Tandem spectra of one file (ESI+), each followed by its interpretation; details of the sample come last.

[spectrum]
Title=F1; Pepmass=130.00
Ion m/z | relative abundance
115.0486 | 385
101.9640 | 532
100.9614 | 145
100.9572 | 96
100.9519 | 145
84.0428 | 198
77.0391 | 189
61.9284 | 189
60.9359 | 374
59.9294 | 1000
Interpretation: Likely inorganic or metal-containing ion. This scan alone may not settle the call. Retention 12.4 min.

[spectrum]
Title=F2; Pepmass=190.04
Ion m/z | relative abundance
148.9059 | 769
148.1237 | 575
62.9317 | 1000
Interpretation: Likely inorganic or metal-containing ion. This scan alone may not settle the call. Retention 12.7 min.

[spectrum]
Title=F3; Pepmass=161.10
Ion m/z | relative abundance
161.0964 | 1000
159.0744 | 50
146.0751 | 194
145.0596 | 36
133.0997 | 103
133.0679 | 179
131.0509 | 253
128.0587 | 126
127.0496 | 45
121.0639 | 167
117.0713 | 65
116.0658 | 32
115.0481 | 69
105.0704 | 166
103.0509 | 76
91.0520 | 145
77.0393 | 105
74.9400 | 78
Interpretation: Likely inorganic or metal-containing ion. This scan alone may not settle the call. Retention 12.6 min.

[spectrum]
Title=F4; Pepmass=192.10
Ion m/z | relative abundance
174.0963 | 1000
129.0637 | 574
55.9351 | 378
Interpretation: Likely inorganic or metal-containing ion. This scan alone may not settle the call. Retention 12.3 min.

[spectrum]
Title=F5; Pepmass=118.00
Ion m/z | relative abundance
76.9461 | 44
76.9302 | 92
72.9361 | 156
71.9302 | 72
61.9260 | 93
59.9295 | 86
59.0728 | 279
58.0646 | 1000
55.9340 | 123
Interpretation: Likely inorganic or metal-containing ion. This scan alone may not settle the call. Retention 12.8 min.

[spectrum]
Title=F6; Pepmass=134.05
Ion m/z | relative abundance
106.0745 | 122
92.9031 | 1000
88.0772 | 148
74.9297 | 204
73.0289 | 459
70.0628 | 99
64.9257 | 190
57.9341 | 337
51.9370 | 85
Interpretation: Likely inorganic or metal-containing ion. This scan alone may not settle the call. Retention 12.5 min.

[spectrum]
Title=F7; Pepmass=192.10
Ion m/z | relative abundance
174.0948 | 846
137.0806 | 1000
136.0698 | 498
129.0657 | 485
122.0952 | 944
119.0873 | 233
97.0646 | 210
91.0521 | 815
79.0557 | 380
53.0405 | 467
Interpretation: Likely inorganic or metal-containing ion. This scan alone may not settle the call. Retention 12.7 min.

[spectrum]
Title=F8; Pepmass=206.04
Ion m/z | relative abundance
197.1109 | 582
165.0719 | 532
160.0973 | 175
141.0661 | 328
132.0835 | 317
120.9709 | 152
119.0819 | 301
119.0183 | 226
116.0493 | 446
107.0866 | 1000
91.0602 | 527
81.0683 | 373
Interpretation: Likely inorganic or metal-containing ion. This scan alone may not settle the call. Retention 12.4 min.

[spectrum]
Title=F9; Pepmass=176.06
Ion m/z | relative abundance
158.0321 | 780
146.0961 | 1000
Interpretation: Likely inorganic or metal-containing ion. This scan alone may not settle the call. Retention 12.6 min.

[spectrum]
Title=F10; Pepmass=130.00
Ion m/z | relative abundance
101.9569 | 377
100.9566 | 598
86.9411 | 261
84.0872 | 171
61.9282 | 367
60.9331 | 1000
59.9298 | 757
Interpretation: Likely inorganic or metal-containing ion. Retention 12.9 min.

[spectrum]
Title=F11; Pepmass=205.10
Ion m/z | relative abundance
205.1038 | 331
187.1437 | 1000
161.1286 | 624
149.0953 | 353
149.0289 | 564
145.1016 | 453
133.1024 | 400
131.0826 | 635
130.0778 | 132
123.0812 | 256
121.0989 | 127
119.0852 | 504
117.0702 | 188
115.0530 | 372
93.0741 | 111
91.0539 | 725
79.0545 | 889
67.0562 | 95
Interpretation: Fragments with one fitting formula: 117.0702 C9H9+, 91.0539 C7H7+, 79.0545 C6H7+. Commonly read as 91.0539 (benzyl or tropylium), though other structures fit. Formula: undetermined. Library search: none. Retention 12.8 min.

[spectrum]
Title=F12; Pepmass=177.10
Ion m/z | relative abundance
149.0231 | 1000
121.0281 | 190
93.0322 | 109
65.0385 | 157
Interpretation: Likely inorganic or metal-containing ion. This scan alone may not settle the call. Retention 12.3 min.

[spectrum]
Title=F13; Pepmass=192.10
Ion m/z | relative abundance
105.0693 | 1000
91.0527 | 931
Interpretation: Likely inorganic or metal-containing ion. This scan alone may not settle the call. Retention 12.7 min.

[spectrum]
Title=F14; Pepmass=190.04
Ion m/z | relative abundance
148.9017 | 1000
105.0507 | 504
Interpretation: Likely inorganic or metal-containing ion. This scan alone may not settle the call. Retention 12.5 min.

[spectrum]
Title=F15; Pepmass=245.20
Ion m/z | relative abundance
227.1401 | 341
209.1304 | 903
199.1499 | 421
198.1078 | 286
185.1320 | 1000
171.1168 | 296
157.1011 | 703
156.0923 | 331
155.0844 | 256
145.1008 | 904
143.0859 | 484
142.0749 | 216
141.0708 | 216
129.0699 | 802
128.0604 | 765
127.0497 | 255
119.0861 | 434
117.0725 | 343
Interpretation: Fragments with one fitting formula: 171.1168 C13H15+, 157.1011 C12H13+, 145.1008 C11H13+, 143.0859 C11H11+, 129.0699 C10H9+. Formula: undetermined. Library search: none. Retention 12.3 min.

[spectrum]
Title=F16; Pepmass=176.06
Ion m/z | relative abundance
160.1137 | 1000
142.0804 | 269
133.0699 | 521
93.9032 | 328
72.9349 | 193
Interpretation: Likely inorganic or metal-containing ion. This scan alone may not settle the call. Retention 12.6 min.

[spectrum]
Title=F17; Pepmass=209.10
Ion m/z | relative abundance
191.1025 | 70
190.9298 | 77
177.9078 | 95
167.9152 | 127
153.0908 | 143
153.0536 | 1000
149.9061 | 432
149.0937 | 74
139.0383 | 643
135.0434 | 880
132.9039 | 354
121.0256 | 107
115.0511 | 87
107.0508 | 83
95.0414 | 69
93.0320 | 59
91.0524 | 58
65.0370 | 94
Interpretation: Likely inorganic or metal-containing ion. This scan alone may not settle the call. Retention 12.7 min.

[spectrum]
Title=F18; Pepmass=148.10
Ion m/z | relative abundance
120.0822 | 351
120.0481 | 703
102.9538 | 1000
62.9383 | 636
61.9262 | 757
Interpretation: Likely inorganic or metal-containing ion. This scan alone may not settle the call. Retention 12.8 min.

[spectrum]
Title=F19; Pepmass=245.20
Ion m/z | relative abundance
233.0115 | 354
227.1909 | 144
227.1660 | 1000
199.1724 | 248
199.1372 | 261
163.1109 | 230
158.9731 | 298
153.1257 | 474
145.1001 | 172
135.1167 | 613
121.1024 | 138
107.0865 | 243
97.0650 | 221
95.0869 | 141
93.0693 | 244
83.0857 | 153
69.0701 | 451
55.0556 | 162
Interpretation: Likely inorganic or metal-containing ion. This scan alone may not settle the call. Retention 12.9 min.

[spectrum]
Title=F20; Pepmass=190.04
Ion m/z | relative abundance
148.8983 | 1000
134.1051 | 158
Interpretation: Likely inorganic or metal-containing ion. This scan alone may not settle the call. Retention 12.5 min.

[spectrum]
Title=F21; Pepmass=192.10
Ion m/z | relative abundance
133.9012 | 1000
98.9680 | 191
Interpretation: Likely inorganic or metal-containing ion. This scan alone may not settle the call. Retention 12.8 min.

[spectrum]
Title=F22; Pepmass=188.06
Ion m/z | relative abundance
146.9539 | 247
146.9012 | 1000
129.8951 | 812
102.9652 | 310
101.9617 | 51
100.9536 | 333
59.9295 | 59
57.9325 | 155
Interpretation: Likely inorganic or metal-containing ion. Retention 13.0 min.

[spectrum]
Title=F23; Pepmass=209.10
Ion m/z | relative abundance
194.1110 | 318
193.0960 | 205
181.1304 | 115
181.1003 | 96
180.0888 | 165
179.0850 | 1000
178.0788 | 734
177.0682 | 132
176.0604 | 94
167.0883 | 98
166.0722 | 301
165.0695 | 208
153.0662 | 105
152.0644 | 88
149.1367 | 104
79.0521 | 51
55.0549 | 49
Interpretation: Likely inorganic or metal-containing ion. This scan alone may not settle the call. Retention 12.3 min.

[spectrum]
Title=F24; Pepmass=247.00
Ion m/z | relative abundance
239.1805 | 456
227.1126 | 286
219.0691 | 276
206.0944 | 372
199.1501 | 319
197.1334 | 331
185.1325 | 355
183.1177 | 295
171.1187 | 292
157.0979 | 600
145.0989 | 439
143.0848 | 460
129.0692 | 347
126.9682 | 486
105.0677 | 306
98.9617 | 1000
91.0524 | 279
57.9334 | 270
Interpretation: Formula: undetermined. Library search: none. Retention 12.4 min.

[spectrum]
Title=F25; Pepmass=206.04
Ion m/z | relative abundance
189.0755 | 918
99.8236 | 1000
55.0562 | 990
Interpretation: Likely siloxane background ion. This scan alone may not settle the call. Retention 12.9 min.

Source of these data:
Organism or sample type: Mus musculus
MS platform: ABI Sciex 5600 TripleTOF
Genotype: Ahr knockout (Ahr-/-)
Material: serum
Treatment: none (chow diet)
This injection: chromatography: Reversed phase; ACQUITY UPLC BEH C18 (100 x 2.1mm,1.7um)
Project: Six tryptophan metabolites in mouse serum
